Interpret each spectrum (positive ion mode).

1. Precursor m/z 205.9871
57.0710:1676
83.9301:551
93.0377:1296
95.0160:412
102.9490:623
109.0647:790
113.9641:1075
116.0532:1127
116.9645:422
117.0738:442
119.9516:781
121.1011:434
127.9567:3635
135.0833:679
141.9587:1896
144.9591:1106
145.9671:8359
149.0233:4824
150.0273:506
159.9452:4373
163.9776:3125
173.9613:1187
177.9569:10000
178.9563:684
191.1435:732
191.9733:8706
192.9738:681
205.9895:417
Reads as inorganic or metal-containing ion. Eluted at 16.1 min. Collision energy 30.

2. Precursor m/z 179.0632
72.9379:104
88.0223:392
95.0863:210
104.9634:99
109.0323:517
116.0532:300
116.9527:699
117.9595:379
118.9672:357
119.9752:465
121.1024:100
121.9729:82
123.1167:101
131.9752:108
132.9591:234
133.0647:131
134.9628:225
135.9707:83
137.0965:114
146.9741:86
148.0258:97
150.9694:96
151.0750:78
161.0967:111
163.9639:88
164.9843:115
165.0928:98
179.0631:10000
No confident formula. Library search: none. Eluted at 16.1 min. Collision energy 30.

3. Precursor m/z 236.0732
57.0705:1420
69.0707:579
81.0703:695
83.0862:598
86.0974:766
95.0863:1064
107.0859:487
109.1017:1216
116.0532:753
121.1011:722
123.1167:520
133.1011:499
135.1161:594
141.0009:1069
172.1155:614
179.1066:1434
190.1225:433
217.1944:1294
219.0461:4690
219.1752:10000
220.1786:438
Ion formula probably C12H14NO2S+. Eluted at 16.1 min. Collision energy 30.

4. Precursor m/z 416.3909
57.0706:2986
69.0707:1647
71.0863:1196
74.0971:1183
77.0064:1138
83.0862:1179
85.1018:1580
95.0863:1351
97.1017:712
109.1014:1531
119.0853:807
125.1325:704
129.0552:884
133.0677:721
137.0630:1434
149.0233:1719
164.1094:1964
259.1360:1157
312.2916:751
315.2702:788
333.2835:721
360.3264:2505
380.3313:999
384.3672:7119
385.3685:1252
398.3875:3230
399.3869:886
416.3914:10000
Neutral losses: CH4O to 384.3672. Small ions: 129.0552 C6H9O3+, 125.1325 C9H17+, 109.1014 C8H13+, 97.1017 C7H13+, 95.0863 C7H11+, 85.1018 C6H13+, 83.0862 C6H11+, 74.0971 C4H12N+, 71.0863 C5H11+, 57.0706 C4H9+. No confident formula. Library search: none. Eluted at 16.1 min. Collision energy 30.

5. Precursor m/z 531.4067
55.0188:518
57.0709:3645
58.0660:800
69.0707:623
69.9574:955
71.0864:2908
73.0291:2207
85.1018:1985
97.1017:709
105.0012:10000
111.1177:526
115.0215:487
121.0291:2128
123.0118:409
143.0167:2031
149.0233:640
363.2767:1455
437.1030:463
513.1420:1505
C30H59O5S+; most likely C30H58O5S as [M+H]+. No structure assigned. Class: Carboxylic acids and derivatives. Eluted at 16.1 min. Collision energy 30.
Fragment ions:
  m/z 55.0188 C3H3O+
  m/z 57.0709 C4H9+
  m/z 69.0707 C5H9+
  m/z 71.0864 C5H11+
  m/z 73.0291 C3H5O2+
  m/z 85.1018 C6H13+
  m/z 97.1017 C7H13+
  m/z 105.0012 C3H5O2S+
  m/z 111.1177 C8H15+
  m/z 115.0215 C5H7OS+
  m/z 121.0291 C7H5O2+
  m/z 123.0118 C3H7O3S+
  m/z 143.0167 C6H7O2S+
Candidates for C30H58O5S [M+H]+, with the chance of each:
  Didodecyl 3,3'-sulphinylbispropionate, CCCCCCCCCCCCOC(=O)CC[S+]([O-])CCC(=O)OCCCCCCCCCCCC, p=30%
  CCCCCCCCCCCCOC(=O)CCSCCC(=O)OCCCCCCCCCCCCO (in silico), p=4%
  something else, p=66%

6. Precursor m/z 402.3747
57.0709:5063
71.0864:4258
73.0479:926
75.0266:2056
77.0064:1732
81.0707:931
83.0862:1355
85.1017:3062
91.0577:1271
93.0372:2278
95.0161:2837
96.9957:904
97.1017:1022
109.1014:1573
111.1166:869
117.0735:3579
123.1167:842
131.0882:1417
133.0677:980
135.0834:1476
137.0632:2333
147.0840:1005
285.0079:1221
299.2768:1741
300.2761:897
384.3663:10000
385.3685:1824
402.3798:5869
Neutral losses: H2O to 384.3663. Small ions: 109.1014 C8H13+, 97.1017 C7H13+, 85.1017 C6H13+, 83.0862 C6H11+. No confident formula. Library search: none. Eluted at 16.1 min. Collision energy 30.

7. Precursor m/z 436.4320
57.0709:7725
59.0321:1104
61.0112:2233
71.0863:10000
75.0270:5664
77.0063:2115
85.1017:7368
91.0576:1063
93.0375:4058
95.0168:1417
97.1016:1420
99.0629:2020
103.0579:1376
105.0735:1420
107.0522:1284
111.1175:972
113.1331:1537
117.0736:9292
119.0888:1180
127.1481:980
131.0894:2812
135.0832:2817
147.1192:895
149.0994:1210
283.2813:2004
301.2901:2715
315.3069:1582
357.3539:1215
Small ions: 127.1481 C9H19+, 113.1331 C8H17+, 111.1175 C8H15+, 97.1016 C7H13+, 85.1017 C6H13+, 71.0863 C5H11+. No confident formula. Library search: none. Eluted at 16.1 min. Collision energy 30.

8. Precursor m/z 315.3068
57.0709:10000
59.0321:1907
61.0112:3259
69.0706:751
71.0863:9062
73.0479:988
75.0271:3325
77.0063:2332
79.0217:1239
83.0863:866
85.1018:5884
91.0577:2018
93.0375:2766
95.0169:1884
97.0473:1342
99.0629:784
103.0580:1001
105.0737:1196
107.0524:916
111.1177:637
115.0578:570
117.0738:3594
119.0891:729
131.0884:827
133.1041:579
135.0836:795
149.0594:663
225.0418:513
Small ions: 111.1177 C8H15+, 85.1018 C6H13+, 83.0863 C6H11+, 71.0863 C5H11+, 69.0706 C5H9+. No confident formula. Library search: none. Eluted at 16.1 min. Collision energy 30.

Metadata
Source: Homo sapiens
MS platform: Agilent 6545 QTOF
Preparation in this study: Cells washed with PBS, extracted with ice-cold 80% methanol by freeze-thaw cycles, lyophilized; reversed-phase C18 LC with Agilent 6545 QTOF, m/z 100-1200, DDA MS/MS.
Strain: MDA-MB-231
Genotype: KDM2B knockdown (shKDM2B)
Extract: 80% methanol
Material: breast cancer cells
Sample: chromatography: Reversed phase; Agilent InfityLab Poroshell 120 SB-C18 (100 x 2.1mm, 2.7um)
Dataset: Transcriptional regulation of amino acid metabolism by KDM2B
